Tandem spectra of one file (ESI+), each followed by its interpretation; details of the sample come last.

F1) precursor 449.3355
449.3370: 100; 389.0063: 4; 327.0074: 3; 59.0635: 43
Ion formula probably C29H46NaO2+. Another ion of the same compound would help confirm this. Eluted at 4.9 min.

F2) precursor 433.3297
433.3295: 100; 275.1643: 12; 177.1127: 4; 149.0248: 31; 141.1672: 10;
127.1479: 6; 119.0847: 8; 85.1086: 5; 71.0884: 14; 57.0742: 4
Ion formula C27H45O4+; adduct and structure open. This scan alone may not settle the call. Eluted at 5.0 min.

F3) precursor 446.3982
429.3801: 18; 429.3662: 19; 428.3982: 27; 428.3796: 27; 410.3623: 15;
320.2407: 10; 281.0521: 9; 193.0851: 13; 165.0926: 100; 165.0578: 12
Ion formula probably C29H52NO2+. This scan alone may not settle the call. Eluted at 5.0 min.

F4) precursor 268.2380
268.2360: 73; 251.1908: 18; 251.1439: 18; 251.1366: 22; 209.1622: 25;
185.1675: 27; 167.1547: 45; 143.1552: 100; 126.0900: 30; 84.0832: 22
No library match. Formula: undetermined. Fragments with one fitting formula: 167.1547 C10H19N2+, 143.1552 C8H19N2+. Eluted at 5.1 min.

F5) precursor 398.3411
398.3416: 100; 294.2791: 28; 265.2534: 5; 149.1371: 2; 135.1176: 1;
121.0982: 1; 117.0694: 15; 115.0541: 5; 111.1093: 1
C27H44NO+; most likely C27H43NO as [M+H]+. No structure assigned. Estimated probability 0.71. Eluted at 5.1 min.
Assigned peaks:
- 398.3416 C27H44NO+ precursor
- 294.2791 C19H36NO+
- 265.2534 C18H33O+
- 135.1176 C10H15+
- 117.0694 C9H9+
- 115.0541 C9H7+
Chance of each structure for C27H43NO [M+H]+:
- N-[(4-ethenylphenyl)methyl]octadec-9-enamide, C=Cc1ccc(CNC(=O)CCCCCCCC=CCCCCCCCC)cc1: 13%
- CCCCCCCCC=CCCCCCCCC(=O)NCC=Cc1ccccc1 (in silico): 3%
- something else: 84%

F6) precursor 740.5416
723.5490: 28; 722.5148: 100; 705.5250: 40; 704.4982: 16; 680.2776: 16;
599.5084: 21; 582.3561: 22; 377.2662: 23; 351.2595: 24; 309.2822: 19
Ion formula probably C38H79NO10P+. Eluted at 5.1 min.

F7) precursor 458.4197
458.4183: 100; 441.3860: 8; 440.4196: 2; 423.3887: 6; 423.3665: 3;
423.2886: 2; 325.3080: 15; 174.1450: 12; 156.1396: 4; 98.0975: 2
Ion formula probably C27H56NO4+. This scan alone may not settle the call. Eluted at 5.1 min.

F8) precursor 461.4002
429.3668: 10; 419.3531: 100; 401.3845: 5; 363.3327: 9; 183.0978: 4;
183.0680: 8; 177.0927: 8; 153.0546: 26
Ion formula probably C30H53O3+. This scan alone may not settle the call. Estimated probability 0.56. Eluted at 5.1 min.
Assigned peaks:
- 419.3531 C27H47O3+ (C3H6 lost)
- 153.0546 C8H9O3+
Chance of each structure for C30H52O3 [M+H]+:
- COC1(OC)CCC2(C)C(C1)C(=O)CC1C2CCC2(C)C(C(C)CCC(C)C(C)C)CCC12: 15%
- COCc1c(C)c(C)c(O)c2c1OC(C)(CCCC(C)CCCC(C)CCCC(C)C)CC2: 5%
- COCc1c(C)c2c(c(C)c1O)CCC(C)(CCCC(C)CCCC(C)CCCC(C)C)O2: 3%
- something else: 77%

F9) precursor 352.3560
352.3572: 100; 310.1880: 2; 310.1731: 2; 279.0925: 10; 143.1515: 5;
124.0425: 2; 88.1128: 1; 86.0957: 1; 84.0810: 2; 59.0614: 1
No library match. Formula: undetermined. Fragments with one fitting formula: 88.1128 C5H14N+, 86.0957 C5H12N+, 84.0810 C5H10N+. Eluted at 5.1 min.

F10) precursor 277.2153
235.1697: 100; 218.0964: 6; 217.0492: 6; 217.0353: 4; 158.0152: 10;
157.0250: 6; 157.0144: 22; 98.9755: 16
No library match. Tentative formulas, best first: C18H29O2+, score 0.15. Precursor loses C3H6 to 235.1697. Eluted at 5.2 min.

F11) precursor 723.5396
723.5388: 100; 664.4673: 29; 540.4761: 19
Tentatively the lipid SM 34:2;O2 (C39H77N2O6P, [M+Na]+). Estimated probability 0.55. Eluted at 5.2 min.
Assigned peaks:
- 723.5388 C39H77N2NaO6P+ precursor
- 664.4673 C36H68NNaO6P+ (C3H9N lost)

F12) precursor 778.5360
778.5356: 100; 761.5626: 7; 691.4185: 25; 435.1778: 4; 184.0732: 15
Ion formula probably C44H77NO8P+. Eluted at 5.2 min.

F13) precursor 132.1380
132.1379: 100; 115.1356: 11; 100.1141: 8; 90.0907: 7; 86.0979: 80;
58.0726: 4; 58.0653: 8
Ion formula C7H18NO+; adduct and structure open. This scan alone may not settle the call. Eluted at 5.2 min.

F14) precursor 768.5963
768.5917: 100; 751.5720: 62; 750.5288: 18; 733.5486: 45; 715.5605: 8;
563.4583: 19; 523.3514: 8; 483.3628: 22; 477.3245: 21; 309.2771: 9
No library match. Formula: undetermined. Precursor loses NH3 to 751.5720. Eluted at 5.2 min.

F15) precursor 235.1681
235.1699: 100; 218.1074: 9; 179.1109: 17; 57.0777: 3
Ion formula C15H23O2+; adduct and structure open. This scan alone may not settle the call. Eluted at 5.3 min.

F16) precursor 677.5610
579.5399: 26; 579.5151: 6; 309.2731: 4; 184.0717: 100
Ion formula probably C37H78N2O6P+. This scan alone may not settle the call. Eluted at 5.4 min.

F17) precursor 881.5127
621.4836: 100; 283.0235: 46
Probably PI 36:4, C45H79O13P, as [M+Na]+. This scan alone may not settle the call. Estimated probability 0.76. Eluted at 5.4 min.

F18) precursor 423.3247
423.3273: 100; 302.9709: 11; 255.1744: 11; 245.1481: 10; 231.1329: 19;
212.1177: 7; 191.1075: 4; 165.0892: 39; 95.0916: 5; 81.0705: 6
Ion formula probably C29H43O2+. Eluted at 5.4 min.

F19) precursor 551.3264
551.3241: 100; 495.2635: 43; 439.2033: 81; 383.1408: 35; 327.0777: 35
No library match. Tentative formulas, best first: C34H48O4P+, score 0.30. Precursor loses C4H8 to 495.2635. Eluted at 5.5 min.

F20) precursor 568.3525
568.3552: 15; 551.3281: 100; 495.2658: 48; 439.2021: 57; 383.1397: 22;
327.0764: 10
C34H51NO4P+; most likely C34H47O4P as [M+NH4]+. No structure assigned. Estimated probability 0.90. Eluted at 5.5 min.
Assigned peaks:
- 568.3552 C34H51NO4P+ precursor
- 551.3281 C34H48O4P+ (NH3 lost)
- 495.2658 C30H40O4P+ (C4H11N lost)
- 439.2021 C26H32O4P+
- 383.1397 C22H24O4P+
- 327.0764 C18H16O4P+
Chance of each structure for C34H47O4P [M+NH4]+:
- bis(2,4-ditert-butylphenyl) phenyl phosphate, CC(C)(C)c1ccc(OP(=O)(Oc2ccccc2)Oc2ccc(C(C)(C)C)cc2C(C)(C)C)c(C(C)(C)C)c1: 22%
- CC(C)(C)c1ccc(OP(=O)(Oc2ccc(C(C)(C)C)cc2)Oc2ccc(C(C)(C)C)cc2C(C)(C)C)cc1 (in silico): 12%
- something else: 66%

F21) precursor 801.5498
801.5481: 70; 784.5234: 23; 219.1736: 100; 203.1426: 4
[M+NH4]+ of C48H69N3O6; best candidate, uncertain: Irganox 3114, CC(C)(C)c1cc(Cn2c(=O)n(Cc3cc(C(C)(C)C)c(O)c(C(C)(C)C)c3)c(=O)n(Cc3cc(C(C)(C)C)c(O)c(C(C)(C)C)c3)c2=O)cc(C(C)(C)C)c1O. Class: Benzene and substituted derivatives. Estimated probability 0.66. Eluted at 5.5 min.
Assigned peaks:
- 801.5481 C48H73N4O6+ precursor
- 784.5234 C48H70N3O6+ (NH3 lost)
- 219.1736 C15H23O+
- 203.1426 C14H19O+
Chance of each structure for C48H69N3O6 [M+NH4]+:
- Irganox 3114, CC(C)(C)c1cc(Cn2c(=O)n(Cc3cc(C(C)(C)C)c(O)c(C(C)(C)C)c3)c(=O)n(Cc3cc(C(C)(C)C)c(O)c(C(C)(C)C)c3)c2=O)cc(C(C)(C)C)c1O: 66%
- something else: 34%

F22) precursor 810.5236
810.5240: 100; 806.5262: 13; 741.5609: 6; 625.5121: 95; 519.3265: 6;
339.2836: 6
Ion formula probably C44H77NO10P+. Class: Glycerophospholipids. Estimated probability 0.81. Eluted at 5.5 min.

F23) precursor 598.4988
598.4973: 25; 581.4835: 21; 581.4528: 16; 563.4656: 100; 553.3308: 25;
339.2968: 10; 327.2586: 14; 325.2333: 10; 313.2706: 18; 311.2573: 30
Ion formula probably C35H68NO6+. This spectrum alone may not be enough to confirm it. Estimated probability 0.53. Eluted at 5.6 min.
Assigned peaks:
- 598.4973 C35H68NO6+ precursor
- 563.4656 C35H63O5+ (H2O + NH3 lost)
- 311.2573 C19H35O3+

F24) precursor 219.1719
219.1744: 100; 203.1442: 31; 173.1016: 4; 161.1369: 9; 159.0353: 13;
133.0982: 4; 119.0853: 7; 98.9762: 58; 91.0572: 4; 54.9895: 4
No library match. Formula: undetermined. Eluted at 5.6 min.

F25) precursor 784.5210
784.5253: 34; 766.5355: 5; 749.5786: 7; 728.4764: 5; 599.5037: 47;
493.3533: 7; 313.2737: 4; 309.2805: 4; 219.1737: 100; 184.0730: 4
Ion formula probably C48H70N3O6+. Estimated probability 0.75. Eluted at 5.6 min.
Assigned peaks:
- 784.5253 C48H70N3O6+ precursor
- 493.3533 C29H49O6+
- 313.2737 C19H37O3+
- 309.2805 C20H37O2+
- 219.1737 C15H23O+
Chance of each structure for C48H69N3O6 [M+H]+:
- Irganox 3114, CC(C)(C)c1cc(Cn2c(=O)n(Cc3cc(C(C)(C)C)c(O)c(C(C)(C)C)c3)c(=O)n(Cc3cc(C(C)(C)C)c(O)c(C(C)(C)C)c3)c2=O)cc(C(C)(C)C)c1O: 30%
- something else: 70%

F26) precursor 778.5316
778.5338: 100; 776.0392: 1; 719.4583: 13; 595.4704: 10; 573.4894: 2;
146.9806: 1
Ion formula probably C42H78NNaO8P+. Estimated probability 0.51. Eluted at 5.7 min.
Assigned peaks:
- 778.5338 C42H78NNaO8P+ precursor
- 719.4583 C39H69NaO8P+ (C3H9N lost)
- 573.4894 C37H65O4+

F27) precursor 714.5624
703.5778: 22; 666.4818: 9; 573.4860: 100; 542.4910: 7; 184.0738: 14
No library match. Tentative formulas, best first: C44H76NO6+, score 0.17. Eluted at 5.7 min.

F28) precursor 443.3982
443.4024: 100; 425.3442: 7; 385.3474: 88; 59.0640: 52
Ion formula probably C29H51N2O+. Class: Steroids and steroid derivatives. This scan alone may not settle the call. Estimated probability 0.80. Eluted at 5.8 min.
Assigned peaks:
- 443.4024 C29H51N2O+ precursor
- 385.3474 C27H45O+ (C2H6N2 lost)

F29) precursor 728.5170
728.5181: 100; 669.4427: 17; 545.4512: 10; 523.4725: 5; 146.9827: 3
C38H76NNaO8P+; most likely C38H76NO8P as [M+Na]+. No structure assigned. Class: Glycerophospholipids. Estimated probability 0.75. Eluted at 5.9 min.
Assigned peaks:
- 728.5181 C38H76NNaO8P+ precursor
- 669.4427 C35H67NaO8P+ (C3H9N lost)
- 146.9827 C2H5NaO4P+

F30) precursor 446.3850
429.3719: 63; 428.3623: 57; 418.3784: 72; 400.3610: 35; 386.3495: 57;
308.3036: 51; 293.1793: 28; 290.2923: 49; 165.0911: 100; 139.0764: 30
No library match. Formula: undetermined. Eluted at 5.9 min.

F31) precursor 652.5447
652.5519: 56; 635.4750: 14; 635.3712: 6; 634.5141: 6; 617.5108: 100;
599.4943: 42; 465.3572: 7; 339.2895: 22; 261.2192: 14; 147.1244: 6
Ion formula probably C39H74NO6+. Eluted at 5.9 min.
Assigned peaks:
- 652.5519 C39H74NO6+ precursor
- 617.5108 C39H69O5+ (H2O + NH3 lost)
- 465.3572 C28H49O5+
- 339.2895 C21H39O3+

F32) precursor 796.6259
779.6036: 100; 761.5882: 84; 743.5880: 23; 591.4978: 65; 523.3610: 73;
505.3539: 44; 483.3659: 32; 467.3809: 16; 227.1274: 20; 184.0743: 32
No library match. Formula: undetermined. Precursor loses NH3 to 779.6036, H2O + NH3 to 761.5882. Eluted at 5.9 min.

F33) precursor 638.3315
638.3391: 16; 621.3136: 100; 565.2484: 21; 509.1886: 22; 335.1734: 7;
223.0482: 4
Ion formula probably C33H54NO7P2+. Estimated probability 0.59. Eluted at 6.0 min.
Assigned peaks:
- 638.3391 C33H54NO7P2+ precursor
- 621.3136 C33H51O7P2+ (NH3 lost)
- 565.2484 C29H43O7P2+ (C4H11N lost)
- 335.1734 C12H33O6P2+
- 223.0482 C4H17O6P2+
Chance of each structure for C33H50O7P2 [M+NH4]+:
- CC(C)(C)c1ccc(OP2OCC3(CO2)COP(=O)(Oc2ccc(C(C)(C)C)cc2C(C)(C)C)OC3)c(C(C)(C)C)c1: 21%
- something else: 79%

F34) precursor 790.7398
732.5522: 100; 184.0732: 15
Ion formula probably C54H96NO2+. Some main peaks are unassigned, so the spectrum may be mixed. Eluted at 6.0 min.

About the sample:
Run type: pooled QC
Method: positive ion mode
Study: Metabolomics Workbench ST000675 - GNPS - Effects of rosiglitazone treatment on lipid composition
